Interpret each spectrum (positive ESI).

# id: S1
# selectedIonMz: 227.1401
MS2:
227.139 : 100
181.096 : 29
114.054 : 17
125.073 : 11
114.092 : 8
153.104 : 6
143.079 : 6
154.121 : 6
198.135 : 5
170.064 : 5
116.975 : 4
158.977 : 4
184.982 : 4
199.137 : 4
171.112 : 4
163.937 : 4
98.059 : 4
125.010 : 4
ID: C11H19N2O3+; most likely C11H18N2O3 as [M+H]+. No structure assigned. A better scan would help confirm this. Observed at 2.4 min.
Annotated peaks: 98.059 C5H8NO+; 114.054 C5H8NO2+; 114.092 C6H12NO+; 125.073 C6H9N2O+; 143.079 C6H11N2O2+; 154.121 C9H16NO+; 171.112 C8H15N2O2+; 181.096 C9H13N2O2+; 227.139 precursor

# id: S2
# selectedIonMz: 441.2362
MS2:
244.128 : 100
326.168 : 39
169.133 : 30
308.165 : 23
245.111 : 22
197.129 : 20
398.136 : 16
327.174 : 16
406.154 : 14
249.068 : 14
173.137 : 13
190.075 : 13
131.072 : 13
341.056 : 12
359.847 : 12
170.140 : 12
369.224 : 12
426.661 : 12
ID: C20H33N4O7+; most likely C20H32N4O7 as [M+H]+. No structure assigned. A better scan would help confirm this. Observed at 1.2 min.
Candidates for C20H32N4O7 [M+H]+, with the chance of each: CC(C)C(NC(=O)C1CCCN1)C(=O)NC(CCC(=O)O)C(=O)N1CCCC1C(=O)O (in silico) 20%; none of these 80%
Annotated peaks: 131.072 C6H11O3+; 169.133 C9H17N2O+; 197.129 C10H17N2O2+; 244.128 C10H18N3O4+; 249.068 C8H13N2O7+; 326.168 C15H24N3O5+

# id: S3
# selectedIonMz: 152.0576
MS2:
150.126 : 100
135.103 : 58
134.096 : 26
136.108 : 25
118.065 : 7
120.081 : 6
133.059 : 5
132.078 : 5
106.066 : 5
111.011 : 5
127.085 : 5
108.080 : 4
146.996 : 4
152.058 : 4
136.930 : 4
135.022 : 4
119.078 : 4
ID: Ion formula C5H6N5O+; adduct and structure open. Some main peaks are unassigned, so the spectrum may be mixed. Observed at 0.5 min.

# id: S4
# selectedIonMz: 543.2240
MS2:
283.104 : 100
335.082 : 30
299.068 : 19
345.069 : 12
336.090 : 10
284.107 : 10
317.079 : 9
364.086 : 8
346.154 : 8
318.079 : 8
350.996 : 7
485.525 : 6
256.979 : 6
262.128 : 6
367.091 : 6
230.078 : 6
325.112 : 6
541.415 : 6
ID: Ion formula C28H32N4NaO6+; adduct and structure open. A better scan would help confirm this. Observed at 2.0 min.
Annotated peaks: 318.079 C19H12NO4+; 345.069 C19H14NaO5+

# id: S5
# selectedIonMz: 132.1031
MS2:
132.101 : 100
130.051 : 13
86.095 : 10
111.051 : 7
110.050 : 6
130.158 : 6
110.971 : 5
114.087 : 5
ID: Ion formula C6H14NO2+; adduct and structure open. A better scan would help confirm this. Observed at 0.4 min.

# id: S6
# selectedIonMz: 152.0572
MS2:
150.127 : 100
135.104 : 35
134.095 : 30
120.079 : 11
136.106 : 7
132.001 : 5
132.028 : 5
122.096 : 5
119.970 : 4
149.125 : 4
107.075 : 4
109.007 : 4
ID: Ion formula C5H6N5O+; adduct and structure open. Some main peaks are unassigned, so the spectrum may be mixed. Observed at 0.8 min.

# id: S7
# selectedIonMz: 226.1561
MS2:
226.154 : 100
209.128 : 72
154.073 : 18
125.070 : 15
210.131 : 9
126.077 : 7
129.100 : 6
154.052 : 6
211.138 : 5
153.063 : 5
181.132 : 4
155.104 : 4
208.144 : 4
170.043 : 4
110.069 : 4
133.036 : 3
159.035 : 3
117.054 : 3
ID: C11H20N3O2+; most likely C11H19N3O2 as [M+H]+. No structure assigned. Observed at 0.4 min.
Candidates for C11H19N3O2 [M+H]+, with the chance of each: NCCCCC1NC(=O)C2CCCN2C1=O 39%; none of these 61%
Annotated peaks: 125.070 C6H9N2O+; 129.100 C6H13N2O+; 181.132 C10H17N2O+; 208.144 C11H18N3O+; 209.128 C11H17N2O2+; 226.154 precursor

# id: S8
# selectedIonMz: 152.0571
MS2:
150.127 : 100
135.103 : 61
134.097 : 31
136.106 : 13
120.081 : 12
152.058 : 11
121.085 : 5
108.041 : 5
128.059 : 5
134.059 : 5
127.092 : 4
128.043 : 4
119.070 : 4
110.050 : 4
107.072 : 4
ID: Ion formula C5H6N5O+; adduct and structure open. Some main peaks are unassigned, so the spectrum may be mixed. Observed at 0.5 min.

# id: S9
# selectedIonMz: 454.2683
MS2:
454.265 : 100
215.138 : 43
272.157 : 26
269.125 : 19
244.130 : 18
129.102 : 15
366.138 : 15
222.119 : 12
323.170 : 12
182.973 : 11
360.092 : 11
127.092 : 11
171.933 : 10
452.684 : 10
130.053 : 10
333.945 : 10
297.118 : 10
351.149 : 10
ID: C21H36N5O6+; most likely C21H35N5O6 as [M+H]+. No structure assigned. Class: Polypeptides. A better scan would help confirm this. Observed at 0.9 min.
Candidates for C21H35N5O6 [M+H]+, with the chance of each: CC(C)C(NC(=O)C1CCCN1C(=O)C(CCCCN)NC(=O)C1CCC(=O)N1)C(=O)O (in silico) 18%; none of these 82%
Annotated peaks: 129.102 C6H13N2O+; 215.138 C10H19N2O3+; 222.119 C6H16N5O4+; 269.125 C11H17N4O4+; 297.118 C12H17N4O5+; 323.170 C15H23N4O4+; 454.265 precursor

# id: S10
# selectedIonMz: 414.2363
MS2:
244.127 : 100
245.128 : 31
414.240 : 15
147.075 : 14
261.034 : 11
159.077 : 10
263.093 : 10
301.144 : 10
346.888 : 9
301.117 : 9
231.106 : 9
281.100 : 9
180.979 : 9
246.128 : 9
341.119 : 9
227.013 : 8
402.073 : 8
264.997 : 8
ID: C18H32N5O6+; most likely C18H31N5O6 as [M+H]+. No structure assigned. A better scan would help confirm this. Observed at 1.4 min.
Candidates for C18H31N5O6 [M+H]+, with the chance of each: CCC(C)C(NC(=O)CN)C(=O)N1CCCC1C(=O)NC(CCC(N)=O)C(=O)O (in silico) 10%; CC(C)CC(NC(=O)CN)C(=O)N1CCCC1C(=O)NC(CCC(N)=O)C(=O)O (in silico) 4%; none of these 86%
Annotated peaks: 159.077 C6H11N2O3+; 231.106 C8H15N4O4+; 281.100 C14H17O6+; 301.117 C11H17N4O6+

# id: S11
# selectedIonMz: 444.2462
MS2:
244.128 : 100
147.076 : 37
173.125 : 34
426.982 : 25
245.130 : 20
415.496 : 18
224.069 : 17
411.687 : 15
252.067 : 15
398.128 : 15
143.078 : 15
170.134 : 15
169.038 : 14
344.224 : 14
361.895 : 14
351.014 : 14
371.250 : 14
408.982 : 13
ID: Ion formula probably C19H34N5O7+. A better scan would help confirm this. Observed at 1.8 min.

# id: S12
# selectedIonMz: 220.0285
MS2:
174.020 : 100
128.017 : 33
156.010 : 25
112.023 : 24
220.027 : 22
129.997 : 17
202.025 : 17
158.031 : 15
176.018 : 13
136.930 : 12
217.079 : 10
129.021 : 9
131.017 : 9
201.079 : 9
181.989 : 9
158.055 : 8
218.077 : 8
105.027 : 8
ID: Ion formula probably C7H10NO5S+. Observed at 1.0 min.
Annotated peaks: 128.017 C5H6NOS+; 129.997 C4H4NO2S+; 131.017 C5H7O2S+; 156.010 C6H6NO2S+; 174.020 C6H8NO3S+; 220.027 precursor

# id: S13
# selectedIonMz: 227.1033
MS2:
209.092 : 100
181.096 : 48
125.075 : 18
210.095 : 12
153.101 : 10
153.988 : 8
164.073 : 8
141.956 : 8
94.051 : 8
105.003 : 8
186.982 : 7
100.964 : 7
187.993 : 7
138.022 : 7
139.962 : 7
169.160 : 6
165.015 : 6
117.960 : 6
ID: Ion formula probably C10H15N2O4+. Observed at 0.8 min.
Annotated peaks: 94.051 C2H8NO3+; 153.101 C8H13N2O+; 181.096 C9H13N2O2+; 209.092 C10H13N2O3+

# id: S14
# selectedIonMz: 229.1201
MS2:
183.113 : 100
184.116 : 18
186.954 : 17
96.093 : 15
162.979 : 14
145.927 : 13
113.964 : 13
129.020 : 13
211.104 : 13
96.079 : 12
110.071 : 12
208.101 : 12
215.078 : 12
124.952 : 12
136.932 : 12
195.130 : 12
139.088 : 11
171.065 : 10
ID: Ion formula probably C10H17N2O4+. A better scan would help confirm this. Observed at 1.1 min.
Annotated peaks: 96.079 C6H10N+; 139.088 C7H11N2O+; 171.065 C8H11O4+; 183.113 C9H15N2O2+

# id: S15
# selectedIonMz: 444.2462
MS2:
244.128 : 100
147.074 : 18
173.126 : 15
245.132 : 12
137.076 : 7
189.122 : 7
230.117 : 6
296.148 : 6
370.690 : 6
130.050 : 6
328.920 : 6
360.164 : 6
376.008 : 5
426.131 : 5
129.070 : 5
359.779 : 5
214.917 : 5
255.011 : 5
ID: C19H34N5O7+; most likely C19H33N5O7 as [M+H]+. No structure assigned. A better scan would help confirm this. Observed at 1.1 min.
Candidates for C19H33N5O7 [M+H]+, with the chance of each: CCC(C)C(NC(=O)C(N)CO)C(=O)N1CCCC1C(=O)NC(CCC(N)=O)C(=O)O (in silico) 10%; CC(C)CC(NC(=O)C(N)CO)C(=O)N1CCCC1C(=O)NC(CCC(N)=O)C(=O)O (in silico) 5%; none of these 85%
Annotated peaks: 129.070 C10H9+; 130.050 C5H8NO3+; 230.117 C14H16NO2+; 244.128 C10H18N3O4+; 360.164 C17H22N5O4+

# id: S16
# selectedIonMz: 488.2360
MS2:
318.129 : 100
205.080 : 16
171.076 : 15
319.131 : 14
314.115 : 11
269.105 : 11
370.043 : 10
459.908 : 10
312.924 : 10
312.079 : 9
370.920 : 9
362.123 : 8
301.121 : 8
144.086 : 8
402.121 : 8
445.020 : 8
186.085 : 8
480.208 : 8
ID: [M+H]+ of C24H33N5O4S; probably Cc1ncsc1-c1ccc(CNC(=O)C2CC(O)CN2C(=O)C(NC(=O)CN)C(C)(C)C)cc1 or a near isomer. Observed at 1.3 min.
Candidates for C24H33N5O4S [M+H]+, with the chance of each: Cc1ncsc1-c1ccc(CNC(=O)C2CC(O)CN2C(=O)C(NC(=O)CN)C(C)(C)C)cc1 71%; none of these 29%
Annotated peaks: 171.076 C7H11N2O3+; 186.085 C7H12N3O3+; 205.080 C11H13N2S+; 312.079 C16H14N3O2S+; 362.123 C22H20NO2S+; 402.121 C18H20N5O4S+

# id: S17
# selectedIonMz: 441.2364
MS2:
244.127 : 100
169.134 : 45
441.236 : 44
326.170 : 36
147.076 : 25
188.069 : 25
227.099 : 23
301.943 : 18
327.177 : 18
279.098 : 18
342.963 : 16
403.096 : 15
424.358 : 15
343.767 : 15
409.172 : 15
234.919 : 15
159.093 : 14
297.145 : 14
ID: C20H33N4O7+; most likely C20H32N4O7 as [M+H]+. No structure assigned. A better scan would help confirm this. Observed at 1.2 min.
Candidates for C20H32N4O7 [M+H]+, with the chance of each: CC(C)C(NC(=O)C1CCCN1)C(=O)NC(CCC(=O)O)C(=O)N1CCCC1C(=O)O (in silico) 20%; none of these 80%
Annotated peaks: 147.076 C5H11N2O3+; 169.134 C9H17N2O+; 188.069 C11H10NO2+; 227.099 C5H15N4O6+; 244.127 C10H18N3O4+; 326.170 C15H24N3O5+; 441.236 precursor

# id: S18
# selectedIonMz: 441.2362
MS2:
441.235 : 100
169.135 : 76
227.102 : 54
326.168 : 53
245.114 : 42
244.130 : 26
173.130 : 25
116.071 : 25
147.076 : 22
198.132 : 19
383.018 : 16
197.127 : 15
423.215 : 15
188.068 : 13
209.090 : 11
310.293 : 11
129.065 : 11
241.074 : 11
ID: C20H33N4O7+; most likely C20H32N4O7 as [M+H]+. No structure assigned. A better scan would help confirm this. Observed at 1.3 min.
Candidates for C20H32N4O7 [M+H]+, with the chance of each: CC(C)C(NC(=O)C1CCCN1)C(=O)NC(CCC(=O)O)C(=O)N1CCCC1C(=O)O (in silico) 20%; none of these 80%
Annotated peaks: 116.071 C5H10NO2+; 129.065 C5H9N2O2+; 147.076 C5H11N2O3+; 169.135 C9H17N2O+; 197.127 C10H17N2O2+; 227.102 C10H15N2O4+; 326.168 C15H24N3O5+; 441.235 precursor

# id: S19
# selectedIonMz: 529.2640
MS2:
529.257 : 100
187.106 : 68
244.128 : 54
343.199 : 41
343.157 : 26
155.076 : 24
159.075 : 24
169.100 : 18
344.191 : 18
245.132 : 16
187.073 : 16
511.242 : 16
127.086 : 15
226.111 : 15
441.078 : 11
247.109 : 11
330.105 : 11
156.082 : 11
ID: Ion formula probably C26H37N6O4S+. Another ion of the same compound would help confirm this. Observed at 1.3 min.
Annotated peaks: 127.086 C6H11N2O+; 169.100 C13H13+; 187.106 C8H15N2O3+; 244.128 C10H18N3O4+; 330.105 C15H16N5O2S+; 343.199 C20H27N2O3+; 511.242 C26H35N6O3S+; 529.257 precursor

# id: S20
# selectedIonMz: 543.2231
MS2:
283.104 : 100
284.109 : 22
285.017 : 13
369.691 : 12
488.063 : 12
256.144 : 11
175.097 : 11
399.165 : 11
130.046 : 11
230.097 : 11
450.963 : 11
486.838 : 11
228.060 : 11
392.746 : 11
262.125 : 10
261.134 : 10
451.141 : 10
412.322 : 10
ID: Ion formula C28H32N4NaO6+; adduct and structure open. A better scan would help confirm this. Observed at 2.1 min.
Annotated peaks: 230.097 C17H12N+

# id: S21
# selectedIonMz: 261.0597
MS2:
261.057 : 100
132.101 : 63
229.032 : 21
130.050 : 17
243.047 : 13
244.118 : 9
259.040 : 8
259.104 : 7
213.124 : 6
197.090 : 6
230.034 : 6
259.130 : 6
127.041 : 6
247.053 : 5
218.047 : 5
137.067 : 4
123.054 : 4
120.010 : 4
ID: Losses from the precursor: H2O to 243.047, CH4O to 229.032. No confident formula. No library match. Observed at 0.4 min.

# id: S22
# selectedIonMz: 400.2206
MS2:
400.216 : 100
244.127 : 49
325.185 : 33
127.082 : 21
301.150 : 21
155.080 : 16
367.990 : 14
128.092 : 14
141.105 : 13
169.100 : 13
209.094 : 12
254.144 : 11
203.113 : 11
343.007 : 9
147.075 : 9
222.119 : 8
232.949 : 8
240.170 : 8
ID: C17H30N5O6+; most likely C17H29N5O6 as [M+H]+. No structure assigned. Class: Polypeptides. A better scan would help confirm this. Observed at 0.7 min.
Candidates for C17H29N5O6 [M+H]+, with the chance of each: CC(NC(=O)C1CCCN1C(=O)CNC(=O)C(N)C(C)C)C(=O)NCC(=O)O (in silico) 18%; none of these 82%
Annotated peaks: 147.075 C5H11N2O3+; 169.100 C13H13+; 203.113 C7H15N4O3+; 222.119 C6H16N5O4+; 240.170 C12H22N3O2+; 254.144 C7H20N5O5+; 301.150 C12H21N4O5+; 325.185 C15H25N4O4+; 400.216 precursor

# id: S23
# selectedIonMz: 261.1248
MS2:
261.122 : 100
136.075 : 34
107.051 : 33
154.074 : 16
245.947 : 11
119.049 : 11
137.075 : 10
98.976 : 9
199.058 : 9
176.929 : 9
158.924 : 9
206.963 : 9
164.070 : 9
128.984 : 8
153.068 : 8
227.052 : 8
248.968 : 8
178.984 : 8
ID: Tentatively cyclo(tyrosyl-prolyl), O=C1NC(Cc2ccc(O)cc2)C(=O)N2CCCC12 or a related isomer (C14H16N2O3, [M+H]+). Observed at 1.8 min.

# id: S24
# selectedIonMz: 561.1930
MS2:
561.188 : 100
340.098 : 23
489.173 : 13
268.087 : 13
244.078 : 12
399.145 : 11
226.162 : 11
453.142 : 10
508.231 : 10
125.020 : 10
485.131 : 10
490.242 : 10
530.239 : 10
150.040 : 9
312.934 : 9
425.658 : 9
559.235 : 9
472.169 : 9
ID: C21H34N2NaO14+; most likely C21H34N2O14 as [M+Na]+. No structure assigned. A better scan would help confirm this. Observed at 0.7 min.
Candidates for C21H34N2O14 [M+Na]+, with the chance of each: CC(=O)NC1C(O)OC(CO)C(OC2OC(COC(C)=O)C(O)C(OC(C)C(=O)O)C2NC(C)=O)C1O (in silico) 12%; (NAG)(DAM)-None, CC(=O)NC1C(OC2C(COC(C)=O)OC(O)C(NC(C)=O)C2OC(C)C(=O)O)OC(CO)C(O)C1O 11%; (DAG)(NAM)-None, CC(=O)NC1C(OC2C(CO)OC(O)C(NC(C)=O)C2OC(C)C(=O)O)OC(COC(C)=O)C(O)C1O 4%; none of these 73%
Annotated peaks: 150.040 C4H8NO5+; 453.142 C18H26N2NaO10+; 472.169 C17H30NO14+; 485.131 C19H26NaO13+; 561.188 precursor

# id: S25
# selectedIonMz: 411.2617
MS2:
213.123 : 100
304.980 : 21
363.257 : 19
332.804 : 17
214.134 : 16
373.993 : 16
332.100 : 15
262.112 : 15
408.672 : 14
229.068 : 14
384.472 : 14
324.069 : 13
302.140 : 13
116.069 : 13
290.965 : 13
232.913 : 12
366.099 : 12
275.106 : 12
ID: Losses from the precursor: CH4S to 363.257. Small ions: 116.069 C5H10NO2+. No confident formula. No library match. Observed at 2.1 min.

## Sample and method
Organism or sample type: Streptococcus sobrinus
Mass spectrometer: maXis
Sample metadata: material: biofilm extract
Title: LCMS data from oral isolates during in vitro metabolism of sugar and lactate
Keywords: oral bacteria
